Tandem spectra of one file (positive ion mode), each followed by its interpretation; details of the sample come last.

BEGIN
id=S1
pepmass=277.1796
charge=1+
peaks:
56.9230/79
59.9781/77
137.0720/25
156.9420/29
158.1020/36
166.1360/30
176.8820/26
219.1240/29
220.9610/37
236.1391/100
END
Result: Ion formula probably C17H25O3+. Much of the strong signal is not assigned to this ion. Eluted at 29.5 min.

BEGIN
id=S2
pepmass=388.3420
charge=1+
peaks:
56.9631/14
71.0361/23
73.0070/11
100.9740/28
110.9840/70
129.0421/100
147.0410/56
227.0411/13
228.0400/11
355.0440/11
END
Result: Ion formula probably C22H46NO4+. Much of the strong signal is not assigned to this ion. Eluted at 29.5 min.

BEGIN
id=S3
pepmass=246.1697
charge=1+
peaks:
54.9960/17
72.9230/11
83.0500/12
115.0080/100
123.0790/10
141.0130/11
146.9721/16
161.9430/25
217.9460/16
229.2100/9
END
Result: Ion formula probably C12H24NO4+. Much of the strong signal is not assigned to this ion. Eluted at 29.5 min.

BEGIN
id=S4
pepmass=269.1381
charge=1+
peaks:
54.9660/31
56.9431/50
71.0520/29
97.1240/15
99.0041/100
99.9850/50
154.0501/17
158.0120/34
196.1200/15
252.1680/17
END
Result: No formula scored well. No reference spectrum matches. Eluted at 29.5 min.

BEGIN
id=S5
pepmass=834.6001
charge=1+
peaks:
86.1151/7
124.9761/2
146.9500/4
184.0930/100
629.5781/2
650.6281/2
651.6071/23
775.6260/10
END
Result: Ion formula probably C48H85NO8P+. Eluted at 29.6 min.

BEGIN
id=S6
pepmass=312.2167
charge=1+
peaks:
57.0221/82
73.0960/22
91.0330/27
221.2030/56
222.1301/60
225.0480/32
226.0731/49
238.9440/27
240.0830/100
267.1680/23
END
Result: Ion formula probably C17H30NO4+. Much of the strong signal is not assigned to this ion. Eluted at 29.6 min.

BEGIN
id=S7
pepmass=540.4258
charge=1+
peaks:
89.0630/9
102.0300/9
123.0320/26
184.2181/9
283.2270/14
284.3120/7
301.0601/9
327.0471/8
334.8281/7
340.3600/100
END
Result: Ion formula probably C31H58NO6+. Eluted at 29.6 min.

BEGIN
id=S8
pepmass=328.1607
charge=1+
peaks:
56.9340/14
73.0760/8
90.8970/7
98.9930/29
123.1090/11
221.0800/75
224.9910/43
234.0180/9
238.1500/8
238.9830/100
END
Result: No formula scored well. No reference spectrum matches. Eluted at 29.6 min.

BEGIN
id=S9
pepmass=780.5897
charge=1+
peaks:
86.0900/12
95.0581/6
146.9480/26 = C3O5P+
184.1181/76
294.3670/7
389.3400/100 = C26H45O2+
392.3420/25
575.5781/19
597.5370/57
721.5500/30 = C43H78O6P+ (loss of C2H5NO)
END
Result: Ion formula probably C45H83NO7P+. Likely class: Glycerophospholipids. Estimated probability 0.78. Eluted at 29.6 min.

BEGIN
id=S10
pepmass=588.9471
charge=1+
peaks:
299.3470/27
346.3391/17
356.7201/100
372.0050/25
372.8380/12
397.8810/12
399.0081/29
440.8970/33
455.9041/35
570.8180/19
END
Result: Likely inorganic or metal-containing ion. Estimated probability 0.65. Eluted at 29.6 min.

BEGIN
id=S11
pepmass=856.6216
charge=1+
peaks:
86.0750/15
105.0870/5
146.9330/13
184.0141/100
284.0320/10 = C11H11NO6P+
385.2881/68 = C29H37+
472.3140/20
651.6910/10
673.6130/75
797.5590/30
END
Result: Tentatively the lipid PE 46:7 (C51H88NO8P, [M+H-H2O]+). Estimated probability 0.57. Eluted at 29.6 min.

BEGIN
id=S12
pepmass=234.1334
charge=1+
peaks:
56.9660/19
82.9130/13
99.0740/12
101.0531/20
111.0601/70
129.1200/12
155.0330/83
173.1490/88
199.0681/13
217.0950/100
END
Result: Ion formula probably C10H20NO5+. A better scan would help confirm this. Much of the strong signal is not assigned to this ion. Eluted at 29.6 min.

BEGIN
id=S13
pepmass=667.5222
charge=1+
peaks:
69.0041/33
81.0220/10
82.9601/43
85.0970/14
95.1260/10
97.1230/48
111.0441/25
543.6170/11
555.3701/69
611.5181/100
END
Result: No formula scored well. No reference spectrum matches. Eluted at 29.7 min.

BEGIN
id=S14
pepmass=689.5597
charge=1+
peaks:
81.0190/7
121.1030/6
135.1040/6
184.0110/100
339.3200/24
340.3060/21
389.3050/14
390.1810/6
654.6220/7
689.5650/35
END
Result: Ion formula probably C38H78N2O6P+. Eluted at 29.8 min.

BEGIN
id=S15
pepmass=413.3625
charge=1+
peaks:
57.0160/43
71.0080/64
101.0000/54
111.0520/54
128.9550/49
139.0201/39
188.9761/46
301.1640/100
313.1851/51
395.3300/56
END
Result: No formula scored well. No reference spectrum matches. Eluted at 29.8 min.

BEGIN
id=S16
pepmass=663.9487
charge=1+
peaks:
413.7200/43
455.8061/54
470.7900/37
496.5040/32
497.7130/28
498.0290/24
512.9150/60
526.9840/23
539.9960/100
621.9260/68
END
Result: Likely inorganic or metal-containing ion. Estimated probability 0.65. Eluted at 29.8 min.

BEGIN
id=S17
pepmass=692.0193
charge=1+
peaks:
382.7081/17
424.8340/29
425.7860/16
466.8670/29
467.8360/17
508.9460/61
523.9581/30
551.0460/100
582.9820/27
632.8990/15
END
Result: Likely inorganic or metal-containing ion. Estimated probability 0.65. Eluted at 29.9 min.

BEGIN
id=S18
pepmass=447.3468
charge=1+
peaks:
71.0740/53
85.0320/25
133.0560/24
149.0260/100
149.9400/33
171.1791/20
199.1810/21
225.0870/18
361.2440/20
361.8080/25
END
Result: Ion formula probably C28H47O4+. Much of the strong signal is not assigned to this ion. Eluted at 29.9 min.

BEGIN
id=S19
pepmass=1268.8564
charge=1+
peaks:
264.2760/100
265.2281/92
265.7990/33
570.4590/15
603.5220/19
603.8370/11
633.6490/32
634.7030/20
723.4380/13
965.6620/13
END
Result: Ion formula probably C64H115N11NaO13+. Much of the strong signal is not assigned to this ion. Eluted at 29.9 min.

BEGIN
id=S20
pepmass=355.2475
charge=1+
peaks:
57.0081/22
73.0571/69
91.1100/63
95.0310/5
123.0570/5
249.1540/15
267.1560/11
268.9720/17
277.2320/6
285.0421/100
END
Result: Ion formula probably C20H35O5+. This ion alone may not settle the call. Much of the strong signal is not assigned to this ion. Eluted at 29.9 min.

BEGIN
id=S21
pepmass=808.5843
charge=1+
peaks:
146.9570/7
184.0280/100 = C8H9O3P+•
185.0341/2
603.6161/5
625.5701/18
749.6300/10
END
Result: Tentatively the lipid PC 38:5 (C46H82NO8P, [M+H]+). Estimated probability 0.55. Eluted at 30.0 min.

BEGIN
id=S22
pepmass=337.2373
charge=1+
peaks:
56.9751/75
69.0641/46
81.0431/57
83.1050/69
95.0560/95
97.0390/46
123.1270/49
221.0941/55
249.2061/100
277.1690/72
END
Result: Ion formula probably C20H33O4+. Much of the strong signal is not assigned to this ion. Eluted at 30.0 min.

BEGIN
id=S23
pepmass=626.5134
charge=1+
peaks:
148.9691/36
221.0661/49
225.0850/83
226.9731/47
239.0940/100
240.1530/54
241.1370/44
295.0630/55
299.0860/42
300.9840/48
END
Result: Ion formula probably C40H68NO4+. Eluted at 30.0 min.

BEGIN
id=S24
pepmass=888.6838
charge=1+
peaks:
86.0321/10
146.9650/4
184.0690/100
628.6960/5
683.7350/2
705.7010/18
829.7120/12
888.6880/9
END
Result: Ion formula probably C53H95NO7P+. Eluted at 30.0 min.

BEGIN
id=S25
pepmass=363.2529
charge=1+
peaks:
57.0401/37
71.0730/4
80.9980/4
94.9890/4
149.0231/100 = C8H5O3+
164.9541/4
202.0120/5
250.9451/16
307.0800/5
345.2371/6
END
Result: Likely Diheptyl phthalate, CCCCCCCOC(=O)c1ccccc1C(=O)OCCCCCCC or a close isomer (C22H34O4, [M+H]+). Likely class: Benzene and substituted derivatives. Estimated probability 0.76. Eluted at 30.0 min.
Possible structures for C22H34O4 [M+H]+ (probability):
  Diheptyl phthalate, CCCCCCCOC(=O)c1ccccc1C(=O)OCCCCCCC 0.32
  Diisoheptyl phthalate, CC(C)CCCCOC(=O)c1ccccc1C(=O)OCCCCC(C)C 0.11
  Butyl decyl phthalate, CCCCCCCCCCOC(=O)c1ccccc1C(=O)OCCCC 0.04
  something else 0.53

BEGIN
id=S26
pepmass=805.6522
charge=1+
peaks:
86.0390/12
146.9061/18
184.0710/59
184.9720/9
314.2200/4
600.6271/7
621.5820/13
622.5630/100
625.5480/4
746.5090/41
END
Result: Ion formula probably C45H91NO8P+. The selected precursor is its M+1 isotope peak. Eluted at 30.2 min.

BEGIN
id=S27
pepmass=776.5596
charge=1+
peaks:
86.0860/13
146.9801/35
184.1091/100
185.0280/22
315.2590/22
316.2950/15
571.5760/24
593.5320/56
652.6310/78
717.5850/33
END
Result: Tentatively the lipid PE 40:5 (C45H80NO8P, [M+H-H2O]+). Eluted at 30.2 min.

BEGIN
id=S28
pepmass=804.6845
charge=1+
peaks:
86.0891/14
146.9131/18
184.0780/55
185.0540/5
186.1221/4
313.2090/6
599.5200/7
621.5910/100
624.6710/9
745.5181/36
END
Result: Ion formula probably C46H95NO7P+. Eluted at 30.2 min.

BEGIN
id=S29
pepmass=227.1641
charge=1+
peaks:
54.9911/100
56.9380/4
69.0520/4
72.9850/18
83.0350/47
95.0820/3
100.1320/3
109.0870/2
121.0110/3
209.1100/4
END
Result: Ion formula probably C13H23O3+. This spectrum alone may not be enough to confirm it. Much of the strong signal is not assigned to this ion. Eluted at 30.2 min.

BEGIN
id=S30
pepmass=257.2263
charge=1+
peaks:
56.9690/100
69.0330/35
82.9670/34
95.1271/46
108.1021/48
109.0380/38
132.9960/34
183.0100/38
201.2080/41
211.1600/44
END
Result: No formula scored well. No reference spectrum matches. Eluted at 30.2 min.

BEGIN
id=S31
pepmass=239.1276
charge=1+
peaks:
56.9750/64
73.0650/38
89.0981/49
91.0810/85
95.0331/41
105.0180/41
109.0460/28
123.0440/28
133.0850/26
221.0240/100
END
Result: Ion formula probably C13H19O4+. Eluted at 30.2 min.

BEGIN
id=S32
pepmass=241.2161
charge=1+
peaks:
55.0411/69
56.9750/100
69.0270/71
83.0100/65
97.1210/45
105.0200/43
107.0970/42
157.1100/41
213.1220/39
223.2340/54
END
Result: Ion formula probably C15H29O2+. Much of the strong signal is not assigned to this ion. Eluted at 30.2 min.

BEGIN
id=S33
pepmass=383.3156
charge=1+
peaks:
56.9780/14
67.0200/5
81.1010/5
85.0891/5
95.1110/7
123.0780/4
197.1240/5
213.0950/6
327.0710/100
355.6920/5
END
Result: Ion formula probably C23H43O4+. Possibly formed in the source. Much of the strong signal is not assigned to this ion. Eluted at 30.2 min.

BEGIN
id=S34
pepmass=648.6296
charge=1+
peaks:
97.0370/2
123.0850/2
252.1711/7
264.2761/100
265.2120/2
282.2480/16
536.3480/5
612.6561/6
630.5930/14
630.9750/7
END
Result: Ion formula probably C42H82NO3+. A better scan would help confirm this. Much of the strong signal is not assigned to this ion. Eluted at 30.3 min.

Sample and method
Organism or sample type: Homo sapiens
Instrument: Orbitrap Eclipse
Preparation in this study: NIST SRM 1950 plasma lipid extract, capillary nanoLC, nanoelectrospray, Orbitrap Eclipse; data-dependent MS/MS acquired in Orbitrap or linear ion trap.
Material: plasma (NIST SRM 1950 reference material)
Method: MS/MS in quadrupole linear ion trap
Study: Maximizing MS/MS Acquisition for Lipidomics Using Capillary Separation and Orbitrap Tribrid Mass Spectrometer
Keywords: lipidomics, nanoLC, tribrid instrument
